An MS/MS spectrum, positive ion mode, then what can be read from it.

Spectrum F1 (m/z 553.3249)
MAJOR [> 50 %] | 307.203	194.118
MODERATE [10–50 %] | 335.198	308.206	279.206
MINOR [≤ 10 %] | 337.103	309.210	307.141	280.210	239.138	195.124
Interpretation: Ranked ion formulas (unconfirmed): C27H45N4O8+, score 0.18. RT = 294 s

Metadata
Species: Homo sapiens
MS platform: maXis
Preparation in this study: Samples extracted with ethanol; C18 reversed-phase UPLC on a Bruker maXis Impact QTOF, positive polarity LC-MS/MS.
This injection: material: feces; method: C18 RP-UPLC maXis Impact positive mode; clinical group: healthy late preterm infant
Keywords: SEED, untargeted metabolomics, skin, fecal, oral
